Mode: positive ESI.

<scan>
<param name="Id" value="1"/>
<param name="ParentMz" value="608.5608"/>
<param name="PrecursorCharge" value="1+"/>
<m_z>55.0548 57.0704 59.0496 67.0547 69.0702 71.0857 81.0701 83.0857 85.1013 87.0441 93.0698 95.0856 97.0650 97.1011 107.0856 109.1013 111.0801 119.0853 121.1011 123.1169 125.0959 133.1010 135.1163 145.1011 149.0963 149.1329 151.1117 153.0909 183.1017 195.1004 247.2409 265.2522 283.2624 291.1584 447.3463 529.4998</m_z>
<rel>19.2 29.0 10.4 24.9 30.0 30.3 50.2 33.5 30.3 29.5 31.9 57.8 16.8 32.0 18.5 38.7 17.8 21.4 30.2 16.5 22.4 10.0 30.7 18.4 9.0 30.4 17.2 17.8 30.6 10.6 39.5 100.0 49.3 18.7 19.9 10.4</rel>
<ann>"C4H7+" "C4H9+" "C3H7O+" "C5H7+" "C5H9+" "C5H11+" "C6H9+" "C6H11+" "C6H13+" "C4H7O2+" "C7H9+" "C7H11+" "C6H9O+" "C7H13+" "C8H11+" "C8H13+" "C7H11O+" "C9H11+" "" "C9H15+" "" "" "C10H15+" "C11H13+" "C10H13O+" "C11H17+" "C10H15O+" "C9H13O2+" "C10H15O3+" "" "C18H31+" "C18H33O+" "C18H35O2+" "" "" "C36H65O2+ (loss of C2H9NO2)"</ann>
</scan>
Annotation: Ion formula probably C38H74NO4+. This ion alone may not settle the call. Estimated probability 0.61. Eluted at 6.3 min.

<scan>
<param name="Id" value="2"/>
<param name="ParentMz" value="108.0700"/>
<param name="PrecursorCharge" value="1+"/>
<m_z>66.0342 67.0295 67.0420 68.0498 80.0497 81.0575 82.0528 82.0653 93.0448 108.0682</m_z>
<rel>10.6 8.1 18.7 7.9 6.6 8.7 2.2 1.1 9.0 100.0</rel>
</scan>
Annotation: Fragments with one fitting formula: 93.0448 C5H5N2+, 80.0497 C5H6N+, 68.0498 C4H6N+, 67.0295 C3H3N2+, 66.0342 C4H4N+. No confident formula. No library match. Eluted at 6.3 min.

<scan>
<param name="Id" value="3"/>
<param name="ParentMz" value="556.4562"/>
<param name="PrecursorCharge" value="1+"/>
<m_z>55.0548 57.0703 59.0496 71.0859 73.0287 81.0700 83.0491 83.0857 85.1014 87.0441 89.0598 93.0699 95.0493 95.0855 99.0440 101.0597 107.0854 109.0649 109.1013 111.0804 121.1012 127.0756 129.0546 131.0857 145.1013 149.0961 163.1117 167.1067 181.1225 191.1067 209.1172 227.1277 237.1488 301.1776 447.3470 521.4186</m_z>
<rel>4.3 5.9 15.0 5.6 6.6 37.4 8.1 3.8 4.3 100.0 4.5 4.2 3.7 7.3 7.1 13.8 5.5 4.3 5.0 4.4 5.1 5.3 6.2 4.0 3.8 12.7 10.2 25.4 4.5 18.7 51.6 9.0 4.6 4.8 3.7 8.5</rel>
<ann>"C4H7+" "C4H9+" "C3H7O+" "C5H11+" "C3H5O2+" "C6H9+" "C5H7O+" "" "C6H13+" "C4H7O2+" "" "C7H9+" "" "C7H11+" "C5H7O2+" "C5H9O2+" "C8H11+" "C7H9O+" "C8H13+" "C7H11O+" "" "C7H11O2+" "C6H9O3+" "C10H11+" "" "C10H13O+" "C11H15O+" "C10H15O2+" "C11H17O2+" "C12H15O2+" "C12H17O3+" "C12H19O4+" "C14H21O3+" "" "" "C32H57O5+ (loss of H2O + NH3)"</ann>
</scan>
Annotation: Ion C32H62NO6+, likely [M+NH4]+ of C32H58O6; structure open. Estimated probability 0.85. Eluted at 6.3 min.

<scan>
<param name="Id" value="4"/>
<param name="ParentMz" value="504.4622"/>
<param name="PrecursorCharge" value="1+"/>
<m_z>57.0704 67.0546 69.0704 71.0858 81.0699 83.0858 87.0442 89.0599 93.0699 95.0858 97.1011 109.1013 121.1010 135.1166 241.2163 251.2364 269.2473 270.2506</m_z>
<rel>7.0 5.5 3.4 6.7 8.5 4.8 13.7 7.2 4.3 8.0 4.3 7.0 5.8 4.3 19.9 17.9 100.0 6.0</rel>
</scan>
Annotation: Tentative formulas, best first: C29H62NO5+, score 0.78. The first would be C29H58O5 as [M+NH4]+. Under C29H62NO5+: main product ions: 269.2473 C17H33O2+, 251.2364 C17H31O+, 241.2163 C15H29O2+, 135.1166 C10H15+, 109.1013 C8H13+, 97.1011 C7H13+, 95.0858 C7H11+, 93.0699 C7H9+, 87.0442 C4H7O2+, 83.0858 C6H11+, 81.0699 C6H9+, 71.0858 C5H11+, 67.0546 C5H7+, 57.0704 C4H9+. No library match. Eluted at 6.3 min.

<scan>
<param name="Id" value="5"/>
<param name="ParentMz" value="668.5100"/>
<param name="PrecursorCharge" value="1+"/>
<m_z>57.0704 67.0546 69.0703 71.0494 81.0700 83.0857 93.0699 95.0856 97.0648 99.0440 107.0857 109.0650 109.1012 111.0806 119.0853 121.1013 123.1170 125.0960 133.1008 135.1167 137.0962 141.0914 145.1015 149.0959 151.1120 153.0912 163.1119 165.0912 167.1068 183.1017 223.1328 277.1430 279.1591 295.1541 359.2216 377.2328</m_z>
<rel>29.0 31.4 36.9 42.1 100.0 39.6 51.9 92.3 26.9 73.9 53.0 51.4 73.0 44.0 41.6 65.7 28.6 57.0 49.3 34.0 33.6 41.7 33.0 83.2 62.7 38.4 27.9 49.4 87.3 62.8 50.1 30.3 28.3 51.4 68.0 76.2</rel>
<ann>"C4H9+" "C5H7+" "C5H9+" "C4H7O+" "C6H9+" "C6H11+" "C7H9+" "C7H11+" "C6H9O+" "C5H7O2+" "C8H11+" "C7H9O+" "C8H13+" "C7H11O+" "C9H11+" "" "C9H15+" "" "" "C10H15+" "C9H13O+" "C8H13O2+" "C11H13+" "C10H13O+" "C10H15O+" "C9H13O2+" "C11H15O+" "C10H13O2+" "C10H15O2+" "C10H15O3+" "C13H19O3+" "C16H21O4+" "C16H23O4+" "C16H23O5+" "C22H31O4+" ""</ann>
</scan>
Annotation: Ion formula probably C38H70NO8+. Estimated probability 0.78. Eluted at 6.3 min.

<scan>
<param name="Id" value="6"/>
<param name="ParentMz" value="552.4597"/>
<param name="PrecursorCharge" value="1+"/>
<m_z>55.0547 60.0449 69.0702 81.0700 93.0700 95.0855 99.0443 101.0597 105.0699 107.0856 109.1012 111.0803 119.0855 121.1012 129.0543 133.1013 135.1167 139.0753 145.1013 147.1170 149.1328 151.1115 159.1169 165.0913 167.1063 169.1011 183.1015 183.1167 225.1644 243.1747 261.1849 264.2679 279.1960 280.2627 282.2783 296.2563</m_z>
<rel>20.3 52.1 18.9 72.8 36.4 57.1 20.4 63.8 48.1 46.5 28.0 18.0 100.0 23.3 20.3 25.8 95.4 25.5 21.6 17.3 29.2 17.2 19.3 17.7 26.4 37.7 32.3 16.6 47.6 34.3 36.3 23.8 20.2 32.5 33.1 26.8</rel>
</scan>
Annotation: Fragments with one fitting formula: 169.1011 C13H13+, 159.1169 C12H15+, 149.1328 C11H17+, 147.1170 C11H15+, 145.1013 C11H13+, 135.1167 C10H15+, 119.0855 C9H11+, 109.1012 C8H13+, 107.0856 C8H11+, 105.0699 C8H9+, 99.0443 C5H7O2+, 95.0855 C7H11+, 93.0700 C7H9+, 81.0700 C6H9+, 69.0702 C5H9+, 60.0449 C2H6NO+, 55.0547 C4H7+. Tentative formulas, best first: C33H62NO5+, score 0.47. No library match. Eluted at 6.3 min.

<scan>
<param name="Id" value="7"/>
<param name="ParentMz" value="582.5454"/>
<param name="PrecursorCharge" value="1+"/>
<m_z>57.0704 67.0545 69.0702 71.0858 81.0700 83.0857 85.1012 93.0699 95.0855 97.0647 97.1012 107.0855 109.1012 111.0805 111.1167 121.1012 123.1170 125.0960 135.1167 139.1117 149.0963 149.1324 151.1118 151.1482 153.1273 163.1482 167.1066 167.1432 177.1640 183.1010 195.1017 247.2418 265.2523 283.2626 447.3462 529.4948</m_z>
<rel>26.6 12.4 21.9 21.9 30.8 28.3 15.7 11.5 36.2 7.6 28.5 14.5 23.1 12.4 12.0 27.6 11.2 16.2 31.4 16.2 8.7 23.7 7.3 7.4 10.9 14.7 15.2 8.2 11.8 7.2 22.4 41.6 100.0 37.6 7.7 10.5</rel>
<ann>"C4H9+" "C5H7+" "C5H9+" "C5H11+" "C6H9+" "C6H11+" "C6H13+" "C7H9+" "C7H11+" "C6H9O+" "C7H13+" "C8H11+" "C8H13+" "C7H11O+" "C8H15+" "" "C9H15+" "" "C10H15+" "C9H15O+" "C10H13O+" "C11H17+" "C10H15O+" "C11H19+" "C10H17O+" "C12H19+" "C10H15O2+" "C11H19O+" "C13H21+" "C10H15O3+" "C11H15O3+" "C18H31+" "C18H33O+" "C18H35O2+" "" ""</ann>
</scan>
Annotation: [M+NH4]+ of C36H68O4; a weak lead is 7-[(Z)-icos-11-enoyl]oxyhexadecanoic acid, CCCCCCCCC=CCCCCCCCCCC(=O)OC(CCCCCCCCC)CCCCCC(=O)O or something close to it. Estimated probability 0.51. Eluted at 6.3 min.

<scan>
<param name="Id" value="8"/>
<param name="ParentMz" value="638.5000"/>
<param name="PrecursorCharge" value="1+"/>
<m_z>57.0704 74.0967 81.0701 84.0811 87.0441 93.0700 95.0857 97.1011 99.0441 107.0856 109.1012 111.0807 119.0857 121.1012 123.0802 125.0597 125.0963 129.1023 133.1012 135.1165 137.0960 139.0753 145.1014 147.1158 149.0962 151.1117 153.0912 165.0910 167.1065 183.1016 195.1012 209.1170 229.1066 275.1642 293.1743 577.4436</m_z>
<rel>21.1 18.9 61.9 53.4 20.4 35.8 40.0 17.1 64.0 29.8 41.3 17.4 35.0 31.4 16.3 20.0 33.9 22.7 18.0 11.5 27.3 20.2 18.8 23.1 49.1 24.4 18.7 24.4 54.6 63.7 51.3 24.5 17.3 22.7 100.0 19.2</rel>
<ann>"C4H9+" "" "C6H9+" "" "C4H7O2+" "C7H9+" "C7H11+" "C7H13+" "C5H7O2+" "C8H11+" "C8H13+" "C7H11O+" "C9H11+" "" "" "C7H9O2+" "" "" "" "C10H15+" "C9H13O+" "C8H11O2+" "C11H13+" "" "C10H13O+" "C10H15O+" "C9H13O2+" "C10H13O2+" "C10H15O2+" "C10H15O3+" "C11H15O3+" "C12H17O3+" "C11H17O5+" "C17H23O3+" "C17H25O4+" "C35H61O6+ (loss of C2H7NO)"</ann>
</scan>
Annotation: Ion formula probably C37H68NO7+. Estimated probability 0.59. Eluted at 6.4 min.

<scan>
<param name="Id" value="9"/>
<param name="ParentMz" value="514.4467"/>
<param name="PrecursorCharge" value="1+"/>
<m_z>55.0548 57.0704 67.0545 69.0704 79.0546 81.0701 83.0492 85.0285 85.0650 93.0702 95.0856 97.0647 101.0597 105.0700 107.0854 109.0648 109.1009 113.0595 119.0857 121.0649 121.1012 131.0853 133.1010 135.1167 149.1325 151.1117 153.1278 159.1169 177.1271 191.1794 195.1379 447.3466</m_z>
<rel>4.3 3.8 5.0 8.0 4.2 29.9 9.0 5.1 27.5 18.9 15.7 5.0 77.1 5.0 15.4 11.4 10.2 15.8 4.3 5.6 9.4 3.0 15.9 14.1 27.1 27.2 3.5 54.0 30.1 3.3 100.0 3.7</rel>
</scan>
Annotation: Tentative formulas, best first: C30H60NO5+, score 0.88. Under C30H60NO5+: main product ions: 195.1379 C12H19O2+, 177.1271 C12H17O+, 159.1169 C12H15+, 151.1117 C10H15O+, 149.1325 C11H17+, 135.1167 C10H15+, 121.0649 C8H9O+, 119.0857 C9H11+, 113.0595 C6H9O2+, 109.1009 C8H13+, 109.0648 C7H9O+, 107.0854 C8H11+, 105.0700 C8H9+, 101.0597 C5H9O2+, 97.0647 C6H9O+, 95.0856 C7H11+, 93.0702 C7H9+, 85.0650 C5H9O+, 85.0285 C4H5O2+, 83.0492 C5H7O+, 81.0701 C6H9+, 79.0546 C6H7+, 69.0704 C5H9+, 67.0545 C5H7+, 55.0548 C4H7+. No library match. Eluted at 6.4 min.

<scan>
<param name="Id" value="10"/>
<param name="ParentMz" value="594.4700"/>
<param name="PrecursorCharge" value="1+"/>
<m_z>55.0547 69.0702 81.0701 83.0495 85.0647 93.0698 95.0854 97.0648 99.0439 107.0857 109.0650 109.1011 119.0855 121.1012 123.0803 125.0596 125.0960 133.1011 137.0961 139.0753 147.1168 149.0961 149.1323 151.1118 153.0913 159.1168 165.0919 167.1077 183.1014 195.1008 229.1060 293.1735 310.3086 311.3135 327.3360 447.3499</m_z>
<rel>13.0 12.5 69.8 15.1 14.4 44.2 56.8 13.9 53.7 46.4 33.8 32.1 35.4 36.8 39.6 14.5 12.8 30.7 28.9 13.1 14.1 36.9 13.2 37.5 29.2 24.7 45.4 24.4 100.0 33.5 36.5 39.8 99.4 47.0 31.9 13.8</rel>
<ann>"C4H7+" "C5H9+" "C6H9+" "C5H7O+" "C5H9O+" "C7H9+" "C7H11+" "C6H9O+" "C5H7O2+" "C8H11+" "C7H9O+" "C8H13+" "C9H11+" "" "" "C7H9O2+" "" "" "C9H13O+" "C8H11O2+" "C11H15+" "C10H13O+" "C11H17+" "C10H15O+" "C9H13O2+" "C12H15+" "C10H13O2+" "C10H15O2+" "C10H15O3+" "C11H15O3+" "C11H17O5+" "C17H25O4+" "" "" "" ""</ann>
</scan>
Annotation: Ion C35H64NO6+, likely [M+NH4]+ of C35H60O6; structure open. This scan alone may not settle the call. Estimated probability 0.77. Eluted at 6.4 min.

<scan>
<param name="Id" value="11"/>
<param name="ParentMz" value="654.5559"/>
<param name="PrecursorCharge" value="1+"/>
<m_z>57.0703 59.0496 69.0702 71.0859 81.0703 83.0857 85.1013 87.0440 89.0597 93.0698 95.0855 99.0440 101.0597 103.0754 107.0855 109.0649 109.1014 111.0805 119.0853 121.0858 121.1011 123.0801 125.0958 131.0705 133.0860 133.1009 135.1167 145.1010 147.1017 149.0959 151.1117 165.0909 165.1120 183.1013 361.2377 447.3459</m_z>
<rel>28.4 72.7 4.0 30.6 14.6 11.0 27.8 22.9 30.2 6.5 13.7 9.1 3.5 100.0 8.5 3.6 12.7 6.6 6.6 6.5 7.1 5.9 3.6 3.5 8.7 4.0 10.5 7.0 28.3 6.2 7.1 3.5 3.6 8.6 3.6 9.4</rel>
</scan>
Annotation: Fragments with one fitting formula: 145.1010 C11H13+, 135.1167 C10H15+, 119.0853 C9H11+, 109.1014 C8H13+, 107.0855 C8H11+, 95.0855 C7H11+, 93.0698 C7H9+, 89.0597 C4H9O2+, 87.0440 C4H7O2+, 85.1013 C6H13+, 83.0857 C6H11+, 81.0703 C6H9+, 71.0859 C5H11+, 59.0496 C3H7O+, 57.0703 C4H9+. Tentative formulas, best first: C39H77NO4P+, score 0.09. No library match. Eluted at 6.4 min.

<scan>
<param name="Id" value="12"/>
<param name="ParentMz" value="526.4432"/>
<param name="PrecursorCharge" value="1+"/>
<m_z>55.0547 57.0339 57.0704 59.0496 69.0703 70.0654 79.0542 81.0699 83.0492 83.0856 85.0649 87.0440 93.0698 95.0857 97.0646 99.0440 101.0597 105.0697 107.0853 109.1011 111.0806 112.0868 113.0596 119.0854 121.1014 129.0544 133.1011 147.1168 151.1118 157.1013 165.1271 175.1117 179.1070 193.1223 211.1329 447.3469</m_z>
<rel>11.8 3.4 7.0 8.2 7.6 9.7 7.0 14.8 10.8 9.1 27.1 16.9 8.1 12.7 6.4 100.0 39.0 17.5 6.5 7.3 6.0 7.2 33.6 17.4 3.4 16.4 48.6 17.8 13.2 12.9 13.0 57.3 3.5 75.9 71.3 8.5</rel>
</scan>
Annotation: Fragments with one fitting formula: 157.1013 C12H13+, 147.1168 C11H15+, 119.0854 C9H11+, 112.0868 C5H10N3+, 111.0806 C7H11O+, 109.1011 C8H13+, 107.0853 C8H11+, 105.0697 C8H9+, 95.0857 C7H11+, 93.0698 C7H9+, 87.0440 C4H7O2+, 85.0649 C5H9O+, 83.0856 C6H11+, 81.0699 C6H9+, 79.0542 C6H7+, 70.0654 C4H8N+, 69.0703 C5H9+, 59.0496 C3H7O+, 57.0704 C4H9+, 55.0547 C4H7+. Tentative formulas, best first: C31H60NO5+, score 0.47. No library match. Eluted at 6.4 min.

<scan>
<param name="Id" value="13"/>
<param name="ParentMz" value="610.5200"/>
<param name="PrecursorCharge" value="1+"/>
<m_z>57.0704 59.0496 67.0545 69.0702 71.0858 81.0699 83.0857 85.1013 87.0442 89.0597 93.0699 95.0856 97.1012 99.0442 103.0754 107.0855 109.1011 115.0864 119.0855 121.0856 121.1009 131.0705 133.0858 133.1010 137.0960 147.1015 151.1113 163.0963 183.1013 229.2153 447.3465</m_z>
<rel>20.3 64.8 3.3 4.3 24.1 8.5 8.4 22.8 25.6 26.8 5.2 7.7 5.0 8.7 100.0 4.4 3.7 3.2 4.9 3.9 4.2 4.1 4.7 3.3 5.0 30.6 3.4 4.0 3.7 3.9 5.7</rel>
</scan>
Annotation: Tentative formulas, best first: C40H68NO3+, score 0.70. Under C40H68NO3+: fragments: 147.1015 C7H15O3+, 137.0960 C9H13O+, 131.0705 C6H11O3+, 119.0855 C9H11+, 107.0855 C8H11+, 103.0754 C5H11O2+, 99.0442 C5H7O2+, 97.1012 C7H13+, 95.0856 C7H11+, 93.0699 C7H9+, 87.0442 C4H7O2+, 85.1013 C6H13+, 83.0857 C6H11+, 81.0699 C6H9+, 71.0858 C5H11+, 69.0702 C5H9+, 59.0496 C3H7O+, 57.0704 C4H9+. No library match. Eluted at 6.4 min.

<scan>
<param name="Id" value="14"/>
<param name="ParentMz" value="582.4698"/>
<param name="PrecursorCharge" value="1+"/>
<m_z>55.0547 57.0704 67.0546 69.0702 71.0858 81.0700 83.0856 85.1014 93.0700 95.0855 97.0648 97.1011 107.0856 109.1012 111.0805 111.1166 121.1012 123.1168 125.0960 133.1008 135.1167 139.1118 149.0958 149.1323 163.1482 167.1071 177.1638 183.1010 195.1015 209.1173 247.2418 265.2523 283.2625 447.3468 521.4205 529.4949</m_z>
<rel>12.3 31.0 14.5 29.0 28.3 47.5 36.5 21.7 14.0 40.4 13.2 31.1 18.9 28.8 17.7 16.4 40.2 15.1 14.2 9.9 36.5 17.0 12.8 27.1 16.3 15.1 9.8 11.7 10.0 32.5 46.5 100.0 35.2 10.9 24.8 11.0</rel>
<ann>"C4H7+" "C4H9+" "C5H7+" "C5H9+" "C5H11+" "C6H9+" "C6H11+" "C6H13+" "C7H9+" "C7H11+" "C6H9O+" "C7H13+" "C8H11+" "C8H13+" "C7H11O+" "C8H15+" "" "C9H15+" "" "" "C10H15+" "C9H15O+" "C10H13O+" "C11H17+" "C12H19+" "C10H15O2+" "C13H21+" "C10H15O3+" "C11H15O3+" "C12H17O3+" "C18H31+" "C18H33O+" "C18H35O2+" "" "C30H58NaO5+ (loss of C2H7NO)" ""</ann>
</scan>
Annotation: Ion formula probably C32H65NNaO6+. This ion alone may not settle the call. Estimated probability 0.67. Eluted at 6.4 min.

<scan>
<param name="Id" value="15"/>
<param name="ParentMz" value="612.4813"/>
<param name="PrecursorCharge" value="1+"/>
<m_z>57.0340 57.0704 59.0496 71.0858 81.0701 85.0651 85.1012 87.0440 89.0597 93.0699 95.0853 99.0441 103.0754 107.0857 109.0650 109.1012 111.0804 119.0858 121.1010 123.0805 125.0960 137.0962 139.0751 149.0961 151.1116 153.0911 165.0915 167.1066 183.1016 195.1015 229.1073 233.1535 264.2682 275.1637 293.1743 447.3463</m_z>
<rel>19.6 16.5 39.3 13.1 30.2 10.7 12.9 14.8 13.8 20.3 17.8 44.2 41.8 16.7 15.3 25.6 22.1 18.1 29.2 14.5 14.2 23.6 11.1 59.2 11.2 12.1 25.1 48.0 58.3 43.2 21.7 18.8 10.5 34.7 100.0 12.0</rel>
<ann>"C3H5O+" "C4H9+" "C3H7O+" "C5H11+" "C6H9+" "C5H9O+" "C6H13+" "C4H7O2+" "" "C7H9+" "C7H11+" "C5H7O2+" "C5H11O2+" "C8H11+" "C7H9O+" "C8H13+" "C7H11O+" "C9H11+" "" "" "" "C9H13O+" "C8H11O2+" "C10H13O+" "C10H15O+" "C9H13O2+" "C10H13O2+" "C10H15O2+" "C10H15O3+" "C11H15O3+" "C11H17O5+" "C15H21O2+" "C18H34N+" "C17H23O3+" "C17H25O4+" ""</ann>
</scan>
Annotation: Ion formula probably C35H66NO7+. Estimated probability 0.59. Eluted at 6.5 min.

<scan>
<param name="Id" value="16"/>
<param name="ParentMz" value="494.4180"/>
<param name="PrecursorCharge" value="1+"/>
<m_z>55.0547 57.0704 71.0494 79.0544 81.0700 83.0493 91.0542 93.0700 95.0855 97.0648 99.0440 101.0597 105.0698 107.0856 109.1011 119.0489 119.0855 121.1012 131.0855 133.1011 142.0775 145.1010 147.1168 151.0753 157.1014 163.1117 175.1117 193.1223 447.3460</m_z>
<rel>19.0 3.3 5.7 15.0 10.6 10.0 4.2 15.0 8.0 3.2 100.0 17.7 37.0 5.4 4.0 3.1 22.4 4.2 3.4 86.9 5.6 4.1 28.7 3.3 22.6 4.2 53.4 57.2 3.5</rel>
<ann>"C4H7+" "" "C4H7O+" "C6H7+" "C6H9+" "C5H7O+" "C7H7+" "C7H9+" "C7H11+" "" "C5H7O2+" "C5H9O2+" "C8H9+" "C8H11+" "" "" "C9H11+" "" "" "" "" "C11H13+" "C11H15+" "" "C12H13+" "C11H15O+" "C12H15O+" "C12H17O2+" ""</ann>
</scan>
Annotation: Ion C30H56NO4+, likely [M+NH4]+ of C30H52O4; structure open. Estimated probability 0.81. Eluted at 6.5 min.

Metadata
Organism: Homo sapiens
Acquired on: Q Exactive
Clinical group: healthy
Material: anal region
Method: C18 positive ESI, Q Exactive
Extract: ethanol-water (9:1)
Title: Amerindians UrbanizationGradient
Keywords: feces, urine, skin, urban
